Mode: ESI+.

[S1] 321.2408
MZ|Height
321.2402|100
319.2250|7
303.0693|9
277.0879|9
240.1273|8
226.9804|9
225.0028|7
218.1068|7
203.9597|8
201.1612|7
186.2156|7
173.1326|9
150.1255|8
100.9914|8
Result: Ion formula probably C20H33O3+. A better scan would help confirm this. RT = 627 s

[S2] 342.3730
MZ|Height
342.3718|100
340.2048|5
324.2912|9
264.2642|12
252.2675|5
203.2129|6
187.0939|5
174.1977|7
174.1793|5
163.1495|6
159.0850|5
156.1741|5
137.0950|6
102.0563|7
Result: Small ions: 156.1741 C10H22N+, 102.0563 C4H8NO2+. RT = 602 s

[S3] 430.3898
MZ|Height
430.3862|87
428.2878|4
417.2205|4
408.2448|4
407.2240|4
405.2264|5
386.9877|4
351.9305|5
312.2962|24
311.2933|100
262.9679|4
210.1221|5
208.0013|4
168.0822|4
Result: Ion formula probably C25H52NO4+. A better scan would help confirm this. Estimated probability 0.70. RT = 631 s.
Fragment ions: 311.2933: C20H39O2+ | 430.3862: C25H52NO4+ precursor

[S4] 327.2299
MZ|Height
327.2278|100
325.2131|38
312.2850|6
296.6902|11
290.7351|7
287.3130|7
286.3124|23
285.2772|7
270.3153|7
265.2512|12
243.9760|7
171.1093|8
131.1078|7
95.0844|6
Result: Ion formula probably C20H32NaO2+. Another ion of the same compound would help confirm this. RT = 617 s

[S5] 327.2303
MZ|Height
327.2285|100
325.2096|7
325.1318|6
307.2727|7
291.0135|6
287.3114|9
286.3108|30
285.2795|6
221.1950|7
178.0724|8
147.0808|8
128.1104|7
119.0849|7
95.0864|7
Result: Composition C20H32NaO2+; not identified further. Another ion of the same compound would help confirm this. RT = 634 s

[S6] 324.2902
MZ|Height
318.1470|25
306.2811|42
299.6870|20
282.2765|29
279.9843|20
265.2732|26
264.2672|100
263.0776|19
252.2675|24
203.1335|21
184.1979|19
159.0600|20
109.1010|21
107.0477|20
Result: Ion formula probably C20H38NO2+. Some main peaks are unassigned, so the spectrum may be mixed. RT = 599 s

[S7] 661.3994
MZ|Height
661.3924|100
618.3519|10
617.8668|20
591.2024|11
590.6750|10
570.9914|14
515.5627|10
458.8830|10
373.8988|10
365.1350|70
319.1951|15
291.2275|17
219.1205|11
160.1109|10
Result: Not annotated. RT = 582 s

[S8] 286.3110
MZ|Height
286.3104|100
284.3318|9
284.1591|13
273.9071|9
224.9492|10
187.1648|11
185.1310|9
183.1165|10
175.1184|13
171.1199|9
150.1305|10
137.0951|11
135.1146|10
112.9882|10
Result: Ion formula probably C18H40NO+. A better scan would help confirm this. RT = 609 s

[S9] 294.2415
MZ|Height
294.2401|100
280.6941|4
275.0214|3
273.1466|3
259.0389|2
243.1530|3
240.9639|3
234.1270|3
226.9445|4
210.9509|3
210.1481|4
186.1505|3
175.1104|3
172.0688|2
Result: Composition C16H33NNaO2+; not identified further. Another ion of the same compound would help confirm this. RT = 566 s

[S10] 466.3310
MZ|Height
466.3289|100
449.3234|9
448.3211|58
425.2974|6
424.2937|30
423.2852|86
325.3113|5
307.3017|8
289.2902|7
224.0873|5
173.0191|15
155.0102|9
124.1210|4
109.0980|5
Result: Ion C23H49NO6P+, likely [M+H]+ of C23H48NO6P; structure open. Likely class: Glycerophospholipids. Estimated probability 0.95. RT = 570 s.
Fragment ions: 155.0102: C3H8O5P+ | 173.0191: C3H10O6P+ | 289.2902: C21H37+ | 307.3017: C21H39O+ | 325.3113: C21H41O2+ | 423.2852: C21H44O6P+ loss of C2H5N | 448.3211: C23H47NO5P+ loss of H2O | 466.3289: C23H49NO6P+ precursor

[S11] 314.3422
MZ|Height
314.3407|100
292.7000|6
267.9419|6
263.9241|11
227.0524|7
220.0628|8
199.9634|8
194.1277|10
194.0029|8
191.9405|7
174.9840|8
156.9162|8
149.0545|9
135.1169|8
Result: Ion formula probably C20H44NO+. A better scan would help confirm this. RT = 610 s

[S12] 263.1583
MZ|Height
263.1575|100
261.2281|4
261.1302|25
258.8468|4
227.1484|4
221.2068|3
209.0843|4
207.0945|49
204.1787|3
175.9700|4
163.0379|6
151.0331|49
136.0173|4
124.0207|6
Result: Ion C15H23N2S+, likely [M+H]+ of C15H22N2S; structure open. A better scan would help confirm this. Estimated probability 0.81. RT = 559 s.
Fragment ions: 124.0207: C6H6NS+ | 151.0331: C7H7N2S+ | 207.0945: C11H15N2S+ loss of C4H8 | 263.1575: C15H23N2S+ precursor
Ranked candidates for C15H22N2S [M+H]+: N,N-dibutyl-1,3-benzothiazol-2-amine, CCCCN(CCCC)c1nc2ccccc2s1: 0.37 | N,N-bis(2-methylpropyl)-1,3-benzothiazol-2-amine, CC(C)CN(CC(C)C)c1nc2ccccc2s1: 0.03 | something else: 0.60

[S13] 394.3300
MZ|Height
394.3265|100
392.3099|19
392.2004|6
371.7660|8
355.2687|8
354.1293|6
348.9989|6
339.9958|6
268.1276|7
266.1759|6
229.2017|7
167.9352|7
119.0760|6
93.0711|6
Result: Composition C22H45NNaO3+; not identified further. Another ion of the same compound would help confirm this. RT = 582 s

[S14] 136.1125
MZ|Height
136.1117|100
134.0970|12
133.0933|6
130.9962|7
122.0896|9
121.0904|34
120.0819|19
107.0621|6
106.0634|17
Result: Composition C9H14N+; not identified further. A better scan would help confirm this. RT = 648 s

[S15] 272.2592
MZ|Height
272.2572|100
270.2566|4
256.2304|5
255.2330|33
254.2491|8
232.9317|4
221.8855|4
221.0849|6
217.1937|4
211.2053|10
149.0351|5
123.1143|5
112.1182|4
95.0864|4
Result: [M+H]+ of C16H33NO2; a weak lead is Myristoyl Ethanolamide, CCCCCCCCCCCCCC(=O)NCCO or something close to it. Estimated probability 0.59. RT = 566 s.
Fragment ions: 95.0864: C7H11+ | 211.2053: C14H27O+ loss of C2H7NO | 254.2491: C16H32NO+ loss of H2O | 255.2330: C16H31O2+ loss of NH3 | 272.2572: C16H34NO2+ precursor
Ranked candidates for C16H33NO2 [M+H]+: Myristoyl Ethanolamide, CCCCCCCCCCCCCC(=O)NCCO: 0.34 | something else: 0.66

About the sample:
Source given for the study: mixed oral bacterial isolates
Acquired on: maXis
Material: biofilm extract
Dataset: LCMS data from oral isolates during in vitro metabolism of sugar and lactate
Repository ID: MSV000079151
